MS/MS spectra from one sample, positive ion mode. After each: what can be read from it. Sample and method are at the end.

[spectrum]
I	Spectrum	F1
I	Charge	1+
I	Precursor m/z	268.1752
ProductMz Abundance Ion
165.1122  999       C7H17O4+
103.0754  593       C5H11O2+
87.0441   248       C4H7O2+
59.0496   245       C3H7O+
89.0597   235       C4H9O2+
133.0859  137
104.0706  115
223.1541  106       C10H23O5+ (CH3NO lost)
99.0804   85        C6H11O+
143.1068  63        C8H15O2+
73.0286   62        C3H5O2+
81.0700   48        C6H9+
117.0910  47        C6H13O2+
Result: Ion C11H26NO6+, likely [M+NH4]+ of C11H22O6; structure open. Retention time: 1.9 min.

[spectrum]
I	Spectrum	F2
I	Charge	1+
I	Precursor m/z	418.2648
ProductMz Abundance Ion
87.0441   999       C4H7O2+
89.0597   232       C4H9O2+
131.0702  156       C6H11O3+
133.0859  147
113.0596  107       C6H9O2+
175.0965  96        C8H15O4+
351.2016  46        C16H31O8+ (CH9NO2 lost)
73.0286   46        C3H5O2+
177.1121  44        C8H17O4+
Result: [M+NH4]+ of C17H36O10; a weak lead is COC(O)COCCOCCOCCOCCOCCOCCOCCO or something close to it. Retention time: 1.9 min.
Possible structures for C17H36O10 [M+NH4]+ (probability): 17% COC(O)COCCOCCOCCOCCOCCOCCOCCO; 83% something else

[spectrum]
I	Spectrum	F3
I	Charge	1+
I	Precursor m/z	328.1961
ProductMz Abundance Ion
89.0597   999       C4H9O2+ (piece *CCOCCO)
117.0546  937       C5H9O3+
133.0859  500
59.0496   155       C3H7O+
311.1693  137       C13H27O8+ (NH3 lost)
177.1122  134       C8H17O4+ (piece *CCOCCOCCOCCO)
87.0441   106       C4H7O2+
161.0809  74        C7H13O4+
86.0965   64
283.1747  64        C12H27O7+ (CH3NO lost)
73.0287   56        C3H5O2+
90.0629   48
70.0654   44
311.2057  43
99.0804   42        C6H11O+
131.0704  41        C6H11O3+
134.0892  41
Result: Likely COC(=O)COCCOCCOCCOCCOCCO (C13H26O8, [M+NH4]+). Retention time: 1.9 min.
Possible structures for C13H26O8 [M+NH4]+ (probability): 71% COC(=O)COCCOCCOCCOCCOCCO; 29% something else

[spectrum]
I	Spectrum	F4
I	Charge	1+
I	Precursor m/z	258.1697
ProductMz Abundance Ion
258.1704  999       C13H24NO4+ (precursor)
227.0893  448
213.0429  339
201.0497  322
86.0964   299       C5H12N+
176.1282  244       C8H18NO3+ (C5H6O lost)
108.9471  219
199.0813  202
161.9612  188
129.1023  175
123.1168  161       C9H15+
89.0597   152       C4H9O2+
81.0335   135       C5H5O+
93.0700   129       C7H9+
248.1095  124
98.0598   120       C5H8NO+
171.0629  115
195.1018  74        C11H15O3+ (C2H9NO lost)
84.9598   73
107.0852  71        C8H11+
95.0855   70        C7H11+
95.0487   68        C6H7O+
109.1012  67        C8H13+
231.0533  67
217.0744  64
97.0651   61        C6H9O+
79.0543   60        C6H7+
84.0809   60        C5H10N+
Result: Ion C13H24NO4+, likely [M+H]+ of C13H23NO4; structure open. A better scan would help confirm this. Retention time: 1.9 min.
Possible structures for C13H23NO4 [M+H]+ (probability): 12% CCC(C)C(C(=O)O)N(C=O)C(=O)C(C)C(C)C (in silico); 88% something else

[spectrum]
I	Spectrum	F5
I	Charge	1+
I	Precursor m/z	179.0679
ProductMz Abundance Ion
179.0681  999       C8H12NaO3+ (precursor)
73.0287   802       C3H5O2+
119.0855  266
151.0756  233
105.0699  219       C8H9+ (H3NaO3 lost)
91.0543   172       C7H7+ (CH5NaO3 lost)
89.0598   157       C4H9O2+ (C4H3NaO lost)
73.0650   133       C4H9O+
133.0650  126
79.0545   115       C6H7+
56.9652   108
95.0854   106       C7H11+ (CHNaO3 lost)
161.0963  105
81.0336   103       C5H5O+ (C3H7NaO2 lost)
93.0699   101       C7H9+ (CH3NaO3 lost)
123.0804  95
116.0306  93
133.1009  82
109.0646  78        C7H9O+ (CH3NaO2 lost)
119.0488  77        C8H7O+ (H5NaO2 lost)
85.0284   72        C4H5O2+ (C4H7NaO lost)
137.0600  70        C8H9O2+ (H3NaO lost)
109.0285  65        C6H5O2+ (C2H7NaO lost)
81.0700   65        C6H9+ (C2H3NaO3 lost)
83.0855   63        C6H11+ (C2HNaO3 lost)
55.0547   62        C4H7+
127.0387  60        C6H7O3+ (C2H5Na lost)
125.0357  58
Result: Ion formula probably C8H12NaO3+. This ion alone may not settle the call. Retention time: 1.9 min.

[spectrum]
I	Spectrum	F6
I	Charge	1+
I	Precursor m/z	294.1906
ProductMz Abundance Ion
99.0441   999       C5H7O2+
123.1168  942       C9H15+
102.0914  914       C5H12NO+
253.1408  848
202.1074  633
193.1385  512
81.0701   511       C6H9+
143.0944  419
216.1234  374       C10H18NO4+ (C3H10O2 lost)
83.0493   362       C5H7O+
86.0966   312       C5H12N+
89.0598   292       C4H9O2+
84.0808   273       C5H10N+
127.0754  270       C7H11O2+
145.0497  244       C6H9O4+
87.0440   189       C4H7O2+
250.1552  172
159.0652  161       C7H11O4+
171.1015  152
133.0858  143
252.9910  138
117.0547  131       C5H9O3+
140.0376  129
73.0287   105       C3H5O2+
72.0812   101       C4H10N+
115.0392  94        C5H7O3+
67.0547   93        C5H7+
213.0440  93
Result: Ion formula probably C13H28NO6+. A better scan would help confirm this. Retention time: 1.9 min.
Possible structures for C13H24O6 [M+NH4]+ (probability): 13% C#CCOCCOCCOCCOCCOCCO; 87% something else

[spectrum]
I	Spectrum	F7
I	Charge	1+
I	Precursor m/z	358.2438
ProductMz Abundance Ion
103.0754  999       C5H11O2+ (piece *CCOCCOC)
89.0597   804       C4H9O2+
59.0496   720       C3H7O+
133.0859  565
147.1016  373       C7H15O3+ (piece *CCOCCOCCOC)
341.2172  290       C15H33O8+ (NH3 lost)
177.1123  145       C8H17O4+
86.0965   96
87.0441   67        C4H7O2+
Result: Likely COCCOCCOCCOCCOCCOCCOCCO (C15H32O8, [M+NH4]+). Retention time: 1.9 min.
Possible structures for C15H32O8 [M+NH4]+ (probability): 74% COCCOCCOCCOCCOCCOCCOCCO; 26% something else

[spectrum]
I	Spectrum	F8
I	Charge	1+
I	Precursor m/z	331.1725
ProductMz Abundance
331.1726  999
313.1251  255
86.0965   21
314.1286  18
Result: Composition C14H28NaO7+; not identified further. This ion alone may not settle the call. Retention time: 2.0 min.

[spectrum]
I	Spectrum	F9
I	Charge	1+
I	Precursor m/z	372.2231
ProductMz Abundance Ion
117.0546  999       C5H9O3+
89.0597   467       C4H9O2+ (piece *CCOCCO)
133.0859  286
59.0496   174       C3H7O+
161.0808  101       C7H13O4+
355.1963  84        C15H31O9+ (NH3 lost)
177.1121  65        C8H17O4+ (piece *CCOCCOCCOCCO)
87.0441   62        C4H7O2+
Result: Likely COC(=O)COCCOCCOCCOCCOCCOCCO (C15H30O9, [M+NH4]+). Retention time: 2.0 min.
Possible structures for C15H30O9 [M+NH4]+ (probability): 73% COC(=O)COCCOCCOCCOCCOCCOCCO; 5% O=C(O)CCOCCOCCOCCOCCOCCOCCO; 22% something else

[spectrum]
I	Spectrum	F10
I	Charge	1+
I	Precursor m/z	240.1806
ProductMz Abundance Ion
89.0597   999       C4H9O2+
117.0910  710       C6H13O2+ (piece *CCOCCOCC)
73.0650   559       C4H9O+ (piece *CCOCC)
223.1541  541       C10H23O5+ (NH3 lost)
133.0859  421
177.1122  74        C8H17O4+ (C2H9NO lost)
195.1228  66        C8H19O5+ (C2H7N lost)
161.1172  49        C8H17O3+ (piece *CCOCCOCCOCC)
90.0630   43
Result: Likely 3,6,9,12-Tetraoxatetradecan-1-ol, CCOCCOCCOCCOCCO (C10H22O5, [M+NH4]+). Retention time: 2.0 min.
Possible structures for C10H22O5 [M+NH4]+ (probability): 75% 3,6,9,12-Tetraoxatetradecan-1-ol, CCOCCOCCOCCOCCO; 25% something else

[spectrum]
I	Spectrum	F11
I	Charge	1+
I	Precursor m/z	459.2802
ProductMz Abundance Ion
89.0598   999       C4H9O2+ (piece *CCOCCO)
99.0441   703       C5H7O2+
133.0859  541
177.1122  109       C8H17O4+ (piece *CCOCCOCCOCCO)
117.0546  82        C5H9O3+
87.0441   70        C4H7O2+
161.0810  51        C7H13O4+
73.0287   49        C3H5O2+
Result: Likely decaethylene glycol, OCCOCCOCCOCCOCCOCCOCCOCCOCCOCCO (C20H42O11, [M+H]+). Class: Organooxygen compounds. Retention time: 2.0 min.
Possible structures for C20H42O11 [M+H]+ (probability): 76% decaethylene glycol, OCCOCCOCCOCCOCCOCCOCCOCCOCCOCCO; 24% something else

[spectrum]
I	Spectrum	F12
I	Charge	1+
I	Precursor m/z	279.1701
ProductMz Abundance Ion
86.0965   999       C5H12N+
120.0808  393       C8H10N+
166.0863  118       C9H12NO2+
279.1697  45        C15H23N2O3+ (precursor)
Result: [M+H]+ of C15H22N2O3; a weak lead is H-Leu-Phe-OH, CC(C)CC(N)C(=O)NC(Cc1ccccc1)C(=O)O or something close to it. Retention time: 2.0 min.
Possible structures for C15H22N2O3 [M+H]+ (probability): 53% H-Leu-Phe-OH, CC(C)CC(N)C(=O)NC(Cc1ccccc1)C(=O)O; 6% H-Ile-Phe, CCC(C)C(N)C(=O)NC(Cc1ccccc1)C(=O)O; 41% something else

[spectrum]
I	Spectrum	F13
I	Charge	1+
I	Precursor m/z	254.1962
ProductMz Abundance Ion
73.0650   999       C4H9O+ (piece *COCCC)
89.0597   896       C4H9O2+ (piece *CCOCCO)
195.1227  798       C8H19O5+ (piece *OCCOCCOCCOCCO)
133.0859  360
237.1696  317       C11H25O5+ (NH3 lost)
131.1066  207       C7H15O2+ (piece *CCOCCOCCC)
107.0703  71        C4H11O3+ (piece *OCCOCCO)
177.1121  70        C8H17O4+ (piece *CCOCCOCCOCCO)
87.0805   65        C5H11O+ (piece *CCOCCC)
151.0965  64        C6H15O4+ (piece *OCCOCCOCCO)
147.1015  64
87.0441   57        C4H7O2+
59.0496   44        C3H7O+
Result: Likely 2-[2-[2-(2-propoxyethoxy)ethoxy]ethoxy]ethanol, CCCOCCOCCOCCOCCO (C11H24O5, [M+NH4]+). Retention time: 2.0 min.
Possible structures for C11H24O5 [M+NH4]+ (probability): 73% 2-[2-[2-(2-propoxyethoxy)ethoxy]ethoxy]ethanol, CCCOCCOCCOCCOCCO; 27% something else

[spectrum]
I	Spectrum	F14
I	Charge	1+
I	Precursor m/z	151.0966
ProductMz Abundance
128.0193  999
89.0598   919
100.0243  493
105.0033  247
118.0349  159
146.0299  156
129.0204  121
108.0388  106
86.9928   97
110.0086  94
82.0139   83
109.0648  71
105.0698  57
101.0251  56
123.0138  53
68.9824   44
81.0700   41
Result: Composition C6H15O4+; not identified further. Much of the strong signal is not assigned to this ion. Retention time: 2.0 min.

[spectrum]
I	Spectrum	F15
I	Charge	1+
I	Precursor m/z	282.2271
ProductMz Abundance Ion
89.0598   999       C4H9O2+
133.0859  445
195.1227  308       C8H19O5+ (C5H13N lost)
87.0441   263       C4H7O2+
237.1696  238       C11H25O5+ (C2H7N lost)
73.0650   209       C4H9O+
151.0966  145       C6H15O4+
131.0703  134       C6H11O3+
152.0999  112
99.0440   77        C5H7O2+
177.1124  70
282.2249  58        C13H32NO5+ (precursor)
101.0596  52        C5H9O2+
59.0496   50        C3H7O+
131.1068  47        C7H15O2+
Result: Ion C13H32NO5+, likely [M+NH4]+ of C13H28O5; structure open. Retention time: 2.0 min.

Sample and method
Source given for the study: environmental samples
Mass spectrometer: Q Exactive
Preparation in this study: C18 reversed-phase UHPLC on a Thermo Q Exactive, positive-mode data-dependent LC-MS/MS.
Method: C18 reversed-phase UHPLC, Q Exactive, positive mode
Data set: EMP 500 Metabolomics
MassIVE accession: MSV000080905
